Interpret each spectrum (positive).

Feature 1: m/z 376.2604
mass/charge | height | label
57.0733 | 2 | 
125.0711 | 1 | C6H9N2O+
126.0556 | 1 | C6H8NO2+
191.1170 | 1 | C11H15N2O+
208.1450 | 2 | C11H18N3O+
209.1287 | 8 | C11H17N2O2+
210.1123 | 1 | C11H16NO3+
218.1291 | 4 | C12H16N3O+
219.1126 | 2 | C12H15N2O2+
260.1523 | 1 | 
274.1919 | 1 | 
275.1754 | 8 | C16H23N2O2+
292.2026 | 12 | C16H26N3O2+ (loss of C5H8O)
293.1864 | 12 | C16H25N2O3+ (loss of C5H9N)
302.1869 | 21 | C17H24N3O2+ (loss of C4H10O)
343.2236 | 1 | 
358.2501 | 4 | C21H32N3O2+ (loss of H2O)
376.2598 | 100 | precursor
Result: [M+H]+ of C21H33N3O3; best candidate, uncertain: CC(C)(C)C(=O)Nc1cc(NC(=O)C(C)(C)C)cc(NC(=O)C(C)(C)C)c1. Likely class: Benzene and substituted derivatives. Estimated probability 0.70. Retention time: 33 s.
Possible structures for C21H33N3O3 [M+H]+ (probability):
- CC(C)(C)C(=O)Nc1cc(NC(=O)C(C)(C)C)cc(NC(=O)C(C)(C)C)c1 70%
- not listed 30%

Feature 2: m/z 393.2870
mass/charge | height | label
57.0732 | 1 | 
126.0551 | 1 | 
191.1176 | 1 | 
208.1439 | 1 | 
209.1281 | 7 | C11H17N2O2+
210.1115 | 1 | 
218.1283 | 3 | 
219.1126 | 2 | 
275.1751 | 6 | C16H23N2O2+
292.2019 | 9 | C16H26N3O2+
293.1861 | 11 | C16H25N2O3+
302.1861 | 13 | 
358.2496 | 5 | C21H32N3O2+ (loss of H2O + NH3)
375.0657 | 4 | 
376.2591 | 100 | C21H34N3O3+ (loss of NH3)
377.0698 | 5 | 
377.2511 | 1 | 
377.3789 | 6 | 
377.6802 | 4 | 
377.8230 | 5 | 
377.9878 | 2 | 
393.2860 | 9 | precursor
Result: [M+NH4]+ of C21H33N3O3; best candidate, uncertain: CC(C)(C)C(=O)Nc1cc(NC(=O)C(C)(C)C)cc(NC(=O)C(C)(C)C)c1. Likely class: Benzene and substituted derivatives. Estimated probability 0.63. Retention time: 34 s.
Possible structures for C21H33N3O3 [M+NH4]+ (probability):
- CC(C)(C)C(=O)Nc1cc(NC(=O)C(C)(C)C)cc(NC(=O)C(C)(C)C)c1 63%
- N-[3,5-bis(2-methylbutanoylamino)phenyl]-2-methylbutanamide, CCC(C)C(=O)Nc1cc(NC(=O)C(C)CC)cc(NC(=O)C(C)CC)c1 5%
- not listed 32%

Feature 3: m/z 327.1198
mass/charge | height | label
59.0639 | 2 | 
98.9844 | 10 | 
105.0719 | 2 | 
107.0516 | 2 | 
121.0289 | 16 | C7H5O2+
121.0653 | 2 | 
131.0482 | 1 | 
131.0861 | 1 | 
149.0591 | 38 | C9H9O2+
152.0601 | 2 | 
152.0666 | 2 | 
153.0685 | 3 | 
159.0432 | 3 | C10H7O2+
174.9912 | 6 | 
177.0505 | 10 | 
177.0904 | 5 | C11H13O2+
187.1079 | 1 | 
205.0873 | 58 | C12H13O3+
207.0792 | 3 | 
215.0307 | 8 | C10H8NaO4+
250.9964 | 13 | 
251.0444 | 5 | 
309.1484 | 11 | 
309.2455 | 3 | 
309.2762 | 3 | 
309.2950 | 2 | 
310.2111 | 6 | 
327.1209 | 100 | precursor
Result: Best ion formula, uncertain: C17H20NaO5+. Estimated probability 0.54. Retention time: 43 s.

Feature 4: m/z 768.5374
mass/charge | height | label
376.2597 | 100 | C21H34N3O3+
393.2863 | 65 | C21H37N4O3+
751.5102 | 14 | C42H67N6O6+ (loss of NH3)
768.5383 | 34 | precursor
Result: C42H70N7O6+; most likely C21H33N3O3 as [2M+NH4]+. No structure assigned. This ion alone may not settle the call. Estimated probability 0.71. Retention time: 45 s.

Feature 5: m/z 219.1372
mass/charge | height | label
71.0504 | 5 | C4H7O+
77.0387 | 3 | C6H5+
91.0543 | 3 | C7H7+
93.0715 | 2 | 
98.9753 | 26 | 
107.0496 | 21 | C7H7O+
117.0717 | 3 | 
121.0284 | 10 | C7H5O2+ (loss of C7H14)
121.0646 | 12 | C8H9O+ (loss of C6H10O)
131.0486 | 3 | C9H7O+ (loss of C5H12O)
131.0853 | 5 | C10H11+ (loss of C4H8O2)
135.0803 | 21 | C9H11O+ (loss of C5H8O)
136.9396 | 18 | 
144.0523 | 2 | 
145.0645 | 8 | C10H9O+ (loss of C4H10O)
145.0990 | 4 | 
147.0801 | 11 | C10H11O+ (loss of C4H8O)
149.0594 | 17 | C9H9O2+ (loss of C5H10)
149.0954 | 23 | C10H13O+ (loss of C4H6O)
157.0664 | 4 | 
158.0745 | 4 | 
158.9963 | 7 | 
159.0311 | 11 | 
173.0949 | 12 | C12H13O+ (loss of C2H6O)
175.1129 | 7 | C12H15O+ (loss of C2H4O)
191.1041 | 4 | 
201.1272 | 16 | C14H17O+ (loss of H2O)
219.1373 | 100 | precursor
Result: C14H19O2+; most likely C14H18O2 as [M+H]+. No structure assigned. Estimated probability 0.88. Retention time: 46 s.

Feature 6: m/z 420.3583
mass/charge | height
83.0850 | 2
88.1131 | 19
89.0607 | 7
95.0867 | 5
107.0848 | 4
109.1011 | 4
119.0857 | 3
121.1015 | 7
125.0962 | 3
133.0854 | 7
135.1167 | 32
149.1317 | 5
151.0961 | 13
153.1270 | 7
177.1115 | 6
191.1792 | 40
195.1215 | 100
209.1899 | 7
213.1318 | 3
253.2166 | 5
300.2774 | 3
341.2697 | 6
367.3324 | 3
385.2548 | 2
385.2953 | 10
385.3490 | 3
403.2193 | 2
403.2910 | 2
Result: By mass alone: 135.1167 C10H15+, 121.1015 C9H13+, 95.0867 C7H11+, 89.0607 C4H9O2+, 88.1131 C5H14N+. Formula: undetermined. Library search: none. Retention time: 49 s.

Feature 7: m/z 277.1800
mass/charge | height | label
57.0720 | 3 | 
59.0610 | 3 | 
98.9749 | 4 | 
113.0998 | 3 | 
121.0275 | 3 | C7H5O2+
135.0834 | 3 | 
137.0591 | 12 | C8H9O2+
149.0569 | 2 | 
151.1075 | 2 | 
155.1046 | 5 | 
157.0152 | 4 | 
158.0175 | 4 | 
160.0804 | 2 | 
163.0825 | 3 | 
165.0562 | 12 | 
165.0925 | 5 | 
175.1067 | 2 | 
179.1042 | 3 | 
193.1197 | 9 | 
203.1033 | 5 | 
217.0429 | 2 | 
221.1155 | 50 | C13H17O3+ (loss of C4H8)
231.2085 | 4 | 
235.1634 | 3 | 
249.1871 | 4 | 
259.2074 | 3 | 
260.2001 | 3 | 
277.1794 | 100 | precursor
Result: Best ion formula, uncertain: C17H25O3+. A better scan would help confirm this. Estimated probability 0.84. Retention time: 51 s.

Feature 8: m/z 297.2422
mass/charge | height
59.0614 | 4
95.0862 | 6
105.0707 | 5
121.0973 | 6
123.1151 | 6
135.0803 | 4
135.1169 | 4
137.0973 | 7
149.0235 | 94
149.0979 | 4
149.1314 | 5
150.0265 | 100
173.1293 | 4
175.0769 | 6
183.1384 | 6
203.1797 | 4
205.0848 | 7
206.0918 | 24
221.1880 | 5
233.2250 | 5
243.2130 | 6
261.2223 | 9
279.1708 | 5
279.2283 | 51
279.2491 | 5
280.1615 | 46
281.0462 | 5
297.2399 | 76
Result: Best ion formula, uncertain: C18H33O3+. This ion alone may not settle the call. Retention time: 51 s.

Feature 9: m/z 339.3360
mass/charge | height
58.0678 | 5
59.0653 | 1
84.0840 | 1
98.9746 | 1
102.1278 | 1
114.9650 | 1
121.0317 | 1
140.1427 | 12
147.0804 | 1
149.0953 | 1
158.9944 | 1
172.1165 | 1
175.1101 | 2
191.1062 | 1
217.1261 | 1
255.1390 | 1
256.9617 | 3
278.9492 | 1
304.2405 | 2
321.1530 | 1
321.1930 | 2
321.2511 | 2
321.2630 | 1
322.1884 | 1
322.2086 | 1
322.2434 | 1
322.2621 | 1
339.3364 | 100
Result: By mass alone: 140.1427 C9H18N+, 102.1278 C6H16N+. Formula: undetermined. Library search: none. Retention time: 52 s.

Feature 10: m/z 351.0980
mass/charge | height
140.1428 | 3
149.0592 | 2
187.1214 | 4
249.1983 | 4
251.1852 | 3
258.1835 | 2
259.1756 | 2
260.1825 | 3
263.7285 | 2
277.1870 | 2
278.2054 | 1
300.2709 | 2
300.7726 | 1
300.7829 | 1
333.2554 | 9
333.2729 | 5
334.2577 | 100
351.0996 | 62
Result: Best ion formula, uncertain: C19H20KO4+. This ion alone may not settle the call. Retention time: 52 s.

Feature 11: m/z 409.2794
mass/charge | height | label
57.0730 | 1 | 
207.1152 | 4 | 
224.1398 | 5 | C11H18N3O2+
290.1894 | 2 | 
308.1973 | 26 | C16H26N3O3+
374.2439 | 22 | C21H32N3O3+ (loss of H2O + NH3)
392.2523 | 100 | C21H34N3O4+ (loss of NH3)
409.2798 | 13 | precursor
Result: Best ion formula, uncertain: C21H37N4O4+. Estimated probability 0.89. Retention time: 52 s.
Possible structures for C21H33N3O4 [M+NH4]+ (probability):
- CC(C)(C)C(=O)Nc1cc(NC(=O)C(C)(C)C)c(O)c(NC(=O)C(C)(C)C)c1 (in silico) 17%
- not listed 83%

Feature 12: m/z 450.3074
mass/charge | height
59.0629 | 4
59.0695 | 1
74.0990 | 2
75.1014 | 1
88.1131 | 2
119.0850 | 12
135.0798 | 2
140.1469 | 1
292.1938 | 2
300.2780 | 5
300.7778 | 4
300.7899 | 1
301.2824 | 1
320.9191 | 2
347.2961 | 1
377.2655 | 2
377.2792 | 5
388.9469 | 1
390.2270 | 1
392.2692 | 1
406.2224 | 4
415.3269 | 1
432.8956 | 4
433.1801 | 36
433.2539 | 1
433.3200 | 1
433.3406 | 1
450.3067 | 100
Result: Best ion formula, uncertain: C23H40N5O4+. This ion alone may not settle the call. Retention time: 52 s.

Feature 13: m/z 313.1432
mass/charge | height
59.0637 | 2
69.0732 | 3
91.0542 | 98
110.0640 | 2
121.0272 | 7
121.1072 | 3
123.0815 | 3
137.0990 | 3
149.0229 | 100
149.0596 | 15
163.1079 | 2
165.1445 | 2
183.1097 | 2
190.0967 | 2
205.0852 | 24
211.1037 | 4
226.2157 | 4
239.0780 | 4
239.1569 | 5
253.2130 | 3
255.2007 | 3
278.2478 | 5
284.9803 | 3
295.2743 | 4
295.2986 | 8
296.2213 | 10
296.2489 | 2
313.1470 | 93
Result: Formula candidates: C19H21O4+ 0.86. The first would be C19H20O4 as [M+H]+. Under C19H21O4+: peaks explained: 205.0852 C12H13O3+, 149.0596 C9H9O2+, 149.0229 C8H5O3+, 121.0272 C7H5O2+, 91.0542 C7H7+. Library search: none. Retention time: 54 s.

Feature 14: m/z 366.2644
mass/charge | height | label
88.0782 | 2 | 
88.1126 | 100 | C5H14N+
102.1304 | 1 | 
137.0953 | 2 | 
151.1113 | 1 | 
233.1558 | 2 | 
279.1012 | 4 | 
282.1787 | 3 | 
325.1763 | 1 | 
330.2909 | 1 | 
331.2289 | 1 | 
331.2651 | 11 | 
348.2915 | 17 | 
349.2749 | 15 | 
349.3364 | 1 | 
366.2694 | 43 | 
Result: Best ion formula, uncertain: C21H36NO4+. A better scan would help confirm this. Estimated probability 0.83. Retention time: 55 s.

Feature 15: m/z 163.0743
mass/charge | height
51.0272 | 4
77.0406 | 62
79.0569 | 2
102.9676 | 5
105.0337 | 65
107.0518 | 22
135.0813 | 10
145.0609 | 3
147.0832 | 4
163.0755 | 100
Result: Composition C10H11O2+; not identified further. A better scan would help confirm this. Retention time: 56 s.

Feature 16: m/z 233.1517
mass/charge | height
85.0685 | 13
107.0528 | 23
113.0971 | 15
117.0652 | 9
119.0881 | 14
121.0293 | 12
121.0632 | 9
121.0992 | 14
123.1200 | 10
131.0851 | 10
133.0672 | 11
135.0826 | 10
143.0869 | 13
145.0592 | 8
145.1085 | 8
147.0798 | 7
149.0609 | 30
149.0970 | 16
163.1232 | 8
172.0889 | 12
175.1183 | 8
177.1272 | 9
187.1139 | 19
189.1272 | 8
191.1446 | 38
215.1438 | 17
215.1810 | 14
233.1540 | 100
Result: Composition C15H21O2+; not identified further. A better scan would help confirm this. Retention time: 56 s.

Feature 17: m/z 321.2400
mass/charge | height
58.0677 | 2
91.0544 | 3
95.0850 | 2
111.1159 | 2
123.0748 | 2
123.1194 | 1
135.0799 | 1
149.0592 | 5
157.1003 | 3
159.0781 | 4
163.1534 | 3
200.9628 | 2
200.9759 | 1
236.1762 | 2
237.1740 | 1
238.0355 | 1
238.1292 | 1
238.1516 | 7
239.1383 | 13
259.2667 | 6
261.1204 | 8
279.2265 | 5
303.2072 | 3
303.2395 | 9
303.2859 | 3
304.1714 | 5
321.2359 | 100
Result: By mass alone: 111.1159 C8H15+, 91.0544 C7H7+. Commonly read as 91.0544 (benzyl or tropylium), though other structures fit. Formula: undetermined. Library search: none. Retention time: 57 s.

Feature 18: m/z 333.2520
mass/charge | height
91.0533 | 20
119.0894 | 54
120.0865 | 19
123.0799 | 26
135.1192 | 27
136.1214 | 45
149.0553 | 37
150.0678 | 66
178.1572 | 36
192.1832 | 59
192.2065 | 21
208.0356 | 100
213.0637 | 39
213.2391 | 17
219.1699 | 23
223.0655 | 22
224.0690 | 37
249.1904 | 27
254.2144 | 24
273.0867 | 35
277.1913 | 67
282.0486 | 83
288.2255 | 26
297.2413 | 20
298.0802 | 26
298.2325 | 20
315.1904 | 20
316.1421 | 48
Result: Neutral losses: C4H8 to 277.1913. Formula: undetermined. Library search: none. Retention time: 57 s.

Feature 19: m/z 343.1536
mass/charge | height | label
59.0637 | 1 | 
77.0395 | 3 | 
105.0335 | 24 | C7H5O+
109.1025 | 1 | 
163.0754 | 100 | C10H11O2+
201.1278 | 4 | 
261.1188 | 2 | 
270.2152 | 1 | 
301.1218 | 1 | 
301.1483 | 1 | 
302.1452 | 10 | 
308.2661 | 6 | 
326.1403 | 1 | 
326.1695 | 9 | 
326.2769 | 4 | 
326.3035 | 2 | 
343.1552 | 14 | precursor
Result: [M+H]+ of C20H22O5; best candidate, uncertain: Di(propylene glycol) dibenzoate, CC(COCC(C)OC(=O)c1ccccc1)OC(=O)c1ccccc1. Likely class: Benzene and substituted derivatives. Estimated probability 0.68. Retention time: 57 s.
Possible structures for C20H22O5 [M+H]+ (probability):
- Di(propylene glycol) dibenzoate, CC(COCC(C)OC(=O)c1ccccc1)OC(=O)c1ccccc1 68%
- 2-(2-benzoyloxypropoxy)propyl benzoate, CC(COC(=O)c1ccccc1)OCC(C)OC(=O)c1ccccc1 9%
- 3-(3-benzoyloxypropoxy)propyl benzoate, O=C(OCCCOCCCOC(=O)c1ccccc1)c1ccccc1 8%
- 2-(1-benzoyloxypropan-2-yloxy)propyl benzoate, CC(COC(=O)c1ccccc1)OC(C)COC(=O)c1ccccc1 8%
- not listed 7%

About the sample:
Organism or sample type: Mus musculus
Treatment: control diet
Strain: C57BL/6
Material: dorsal root ganglia
Time: 24 weeks of age
Data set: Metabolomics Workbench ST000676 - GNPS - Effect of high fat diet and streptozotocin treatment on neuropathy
